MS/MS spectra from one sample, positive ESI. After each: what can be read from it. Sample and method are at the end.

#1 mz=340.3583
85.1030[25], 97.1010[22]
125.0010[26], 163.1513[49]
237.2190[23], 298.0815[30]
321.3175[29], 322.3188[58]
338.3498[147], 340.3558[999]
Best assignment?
Ion formula probably C22H46NO+. This scan alone may not settle the call. Retention 8.6 min.

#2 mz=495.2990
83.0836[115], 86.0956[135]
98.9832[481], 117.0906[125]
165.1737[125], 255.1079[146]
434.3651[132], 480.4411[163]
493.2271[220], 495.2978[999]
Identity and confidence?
Low-mass fragments fit 117.0906 C6H13O2+. Retention 8.4 min.

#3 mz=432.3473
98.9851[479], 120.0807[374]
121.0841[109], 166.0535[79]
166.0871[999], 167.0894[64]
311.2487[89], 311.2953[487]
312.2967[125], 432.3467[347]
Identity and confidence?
Composition C27H46NO3+; not identified further. This scan alone may not settle the call. Retention 8.1 min.

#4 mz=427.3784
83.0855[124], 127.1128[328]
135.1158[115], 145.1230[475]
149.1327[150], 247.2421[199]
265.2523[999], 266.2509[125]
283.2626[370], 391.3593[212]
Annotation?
Composition C26H51O4+; not identified further. This scan alone may not settle the call. Retention 8.8 min.

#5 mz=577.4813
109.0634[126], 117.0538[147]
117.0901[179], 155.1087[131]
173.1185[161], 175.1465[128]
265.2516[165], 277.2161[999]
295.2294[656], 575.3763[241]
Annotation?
Composition C36H65O5+; not identified further. This scan alone may not settle the call. Retention 8.6 min.

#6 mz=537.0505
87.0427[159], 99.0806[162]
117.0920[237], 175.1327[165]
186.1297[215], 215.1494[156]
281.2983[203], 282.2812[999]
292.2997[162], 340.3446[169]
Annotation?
Low-mass fragments fit 99.0806 C6H11O+. Retention 8.7 min.

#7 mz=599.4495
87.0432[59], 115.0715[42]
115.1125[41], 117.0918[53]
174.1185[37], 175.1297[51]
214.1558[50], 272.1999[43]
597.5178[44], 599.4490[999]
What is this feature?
Ion formula probably C34H63O8+. This scan alone may not settle the call. Retention 8.7 min.

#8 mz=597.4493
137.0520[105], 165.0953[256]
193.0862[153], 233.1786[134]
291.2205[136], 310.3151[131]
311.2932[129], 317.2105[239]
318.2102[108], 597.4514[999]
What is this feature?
Ion formula probably C36H62NaO5+. This ion alone may not settle the call. Retention 8.8 min.

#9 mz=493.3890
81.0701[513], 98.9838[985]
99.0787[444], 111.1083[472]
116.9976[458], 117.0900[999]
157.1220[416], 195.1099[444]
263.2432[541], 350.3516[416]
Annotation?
Low-mass fragments fit 157.1220 C9H17O2+, 81.0701 C6H9+. Retention 8.4 min.

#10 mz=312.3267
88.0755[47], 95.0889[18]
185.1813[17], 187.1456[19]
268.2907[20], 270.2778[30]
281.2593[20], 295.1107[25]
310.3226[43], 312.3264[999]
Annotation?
Ion formula probably C20H42NO+. Retention 8.1 min.

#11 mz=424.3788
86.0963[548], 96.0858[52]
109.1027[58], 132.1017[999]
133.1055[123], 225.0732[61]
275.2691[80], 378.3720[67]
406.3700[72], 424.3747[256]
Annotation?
Likely formula C26H49NO3 ([M+H]+, ion C26H50NO3+). Likely class: Carboxylic acids and derivatives. This scan alone may not settle the call. Retention 8.2 min.

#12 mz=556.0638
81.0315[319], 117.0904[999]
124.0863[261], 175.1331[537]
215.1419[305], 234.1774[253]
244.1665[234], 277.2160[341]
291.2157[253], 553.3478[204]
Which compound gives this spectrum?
Low-mass fragments fit 124.0863 C6H10N3+, 117.0904 C6H13O2+. Retention 8.8 min.

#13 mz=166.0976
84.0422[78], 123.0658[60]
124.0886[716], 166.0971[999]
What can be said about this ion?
Likely formula C8H11N3O ([M+H]+, ion C8H12N3O+). Retention 8.5 min.

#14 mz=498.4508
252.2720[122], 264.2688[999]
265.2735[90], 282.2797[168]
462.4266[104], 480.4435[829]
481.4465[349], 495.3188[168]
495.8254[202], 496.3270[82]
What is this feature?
Fragments: 282.2797 C18H36NO+, 264.2688 C18H34N+. Composition C30H60NO4+; not identified further. Retention 8.0 min.

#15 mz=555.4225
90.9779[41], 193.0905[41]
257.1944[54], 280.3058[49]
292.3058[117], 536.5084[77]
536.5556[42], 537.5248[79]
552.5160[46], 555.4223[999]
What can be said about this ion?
Composition C30H60NaO7+; not identified further. This scan alone may not settle the call. Retention 8.7 min.

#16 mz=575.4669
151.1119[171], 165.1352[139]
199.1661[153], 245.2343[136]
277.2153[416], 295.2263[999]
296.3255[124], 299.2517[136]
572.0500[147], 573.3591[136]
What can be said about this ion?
Main product ions: 295.2263 C18H31O3+, 277.2153 C18H29O2+, 151.1119 C10H15O+. Ion formula probably C36H63O5+. Retention 8.9 min.

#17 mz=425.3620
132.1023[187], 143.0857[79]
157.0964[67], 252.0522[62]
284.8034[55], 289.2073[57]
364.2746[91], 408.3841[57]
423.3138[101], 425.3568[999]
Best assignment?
Low-mass fragments fit 143.0857 C11H11+, 132.1023 C6H14NO2+. Retention 8.6 min.

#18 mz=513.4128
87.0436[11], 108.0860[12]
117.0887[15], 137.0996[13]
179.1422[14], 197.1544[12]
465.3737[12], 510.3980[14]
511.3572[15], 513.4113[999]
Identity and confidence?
Ion formula probably C28H58NaO6+. This ion alone may not settle the call. Retention 8.6 min.

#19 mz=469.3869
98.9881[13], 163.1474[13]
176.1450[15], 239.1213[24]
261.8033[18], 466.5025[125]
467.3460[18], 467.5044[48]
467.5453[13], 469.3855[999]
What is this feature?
Ion formula probably C26H54NaO5+. This ion alone may not settle the call. Retention 8.6 min.

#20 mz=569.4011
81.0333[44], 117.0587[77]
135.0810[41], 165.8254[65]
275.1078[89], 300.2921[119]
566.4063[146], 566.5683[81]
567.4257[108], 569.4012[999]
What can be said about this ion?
Ion formula probably C30H58NaO8+. This scan alone may not settle the call. Retention 8.6 min.

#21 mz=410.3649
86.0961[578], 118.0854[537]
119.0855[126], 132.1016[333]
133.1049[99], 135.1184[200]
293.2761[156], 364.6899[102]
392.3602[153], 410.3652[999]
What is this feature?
Low-mass fragments fit 132.1016 C6H14NO2+, 119.0855 C9H11+, 86.0961 C5H12N+. Retention 8.0 min.

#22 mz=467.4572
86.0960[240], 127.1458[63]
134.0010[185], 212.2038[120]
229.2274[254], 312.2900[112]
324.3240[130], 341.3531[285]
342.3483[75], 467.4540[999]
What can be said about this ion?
Composition C29H59N2O2+; not identified further. This scan alone may not settle the call. Retention 8.2 min.

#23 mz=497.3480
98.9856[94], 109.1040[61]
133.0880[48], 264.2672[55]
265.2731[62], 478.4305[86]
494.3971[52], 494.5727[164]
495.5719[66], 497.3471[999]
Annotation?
Unassigned. Retention 8.1 min.

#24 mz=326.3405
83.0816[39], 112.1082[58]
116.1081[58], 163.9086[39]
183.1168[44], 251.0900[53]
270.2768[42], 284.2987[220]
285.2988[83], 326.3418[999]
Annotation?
Losses from the precursor: C4H8 to 270.2768. Composition C21H44NO+; not identified further. This scan alone may not settle the call. Retention 8.5 min.

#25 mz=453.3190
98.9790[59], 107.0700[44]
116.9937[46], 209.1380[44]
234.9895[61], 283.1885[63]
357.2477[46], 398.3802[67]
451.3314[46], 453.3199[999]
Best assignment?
Ion formula probably C24H46NaO6+. This scan alone may not settle the call. Retention 8.1 min.

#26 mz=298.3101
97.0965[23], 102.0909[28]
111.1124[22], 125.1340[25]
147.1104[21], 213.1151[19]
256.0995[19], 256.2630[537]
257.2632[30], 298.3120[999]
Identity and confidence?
Losses from the precursor: C3H6 to 256.2630. Likely formula C19H39NO ([M+H]+, ion C19H40NO+). Likely class: Fatty Acyls. This scan alone may not settle the call. Retention 8.0 min.
Chance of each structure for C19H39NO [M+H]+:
  0.20 Hexadecanoic acid propylamide, CCCCCCCCCCCCCCCC(=O)NCCC
  0.10 N,N-dimethylheptadecanamide, CCCCCCCCCCCCCCCCC(=O)N(C)C
  0.70 not listed

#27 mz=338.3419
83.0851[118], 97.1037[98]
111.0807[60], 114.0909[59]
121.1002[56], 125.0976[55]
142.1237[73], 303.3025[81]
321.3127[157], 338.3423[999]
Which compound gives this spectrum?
Peaks explained: 114.0909 C6H12NO+, 111.0807 C7H11O+, 83.0851 C6H11+. Composition C22H44NO+; not identified further. Retention 8.4 min.

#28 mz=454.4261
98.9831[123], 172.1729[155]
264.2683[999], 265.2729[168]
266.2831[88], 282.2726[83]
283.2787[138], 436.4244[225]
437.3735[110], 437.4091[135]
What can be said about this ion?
Fragments: 266.2831 C18H36N+, 264.2683 C18H34N+. Probably Cer 28:1;O2, C28H55NO3, as [M+H]+. Retention 8.4 min.

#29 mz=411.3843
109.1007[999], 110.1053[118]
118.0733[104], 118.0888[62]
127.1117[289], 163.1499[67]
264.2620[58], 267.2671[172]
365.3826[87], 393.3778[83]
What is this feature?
Composition C26H51O3+; not identified further. This scan alone may not settle the call. Retention 8.4 min.
Chance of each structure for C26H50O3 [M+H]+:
  0.11 4-(oxolan-2-yl)butan-2-yl octadecanoate, CCCCCCCCCCCCCCCCCC(=O)OC(C)CCC1CCCO1
  0.03 octyl (Z,12R)-12-hydroxyoctadec-9-enoate, CCCCCCCCOC(=O)CCCCCCCC=CCC(O)CCCCCC
  0.86 not listed

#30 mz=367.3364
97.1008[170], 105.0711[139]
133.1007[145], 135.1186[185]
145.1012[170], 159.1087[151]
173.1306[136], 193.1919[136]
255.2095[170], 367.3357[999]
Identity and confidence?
Main product ions: 145.1012 C11H13+, 133.1007 C10H13+, 97.1008 C7H13+. Ion formula probably C27H43+. Retention 8.0 min.

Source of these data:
Organism or sample type: Homo sapiens
Instrument: maXis
Study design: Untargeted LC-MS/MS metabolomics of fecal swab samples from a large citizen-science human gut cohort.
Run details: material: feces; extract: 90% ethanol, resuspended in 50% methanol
Data set: AmericanGut3K dataset
Keywords: Fecal
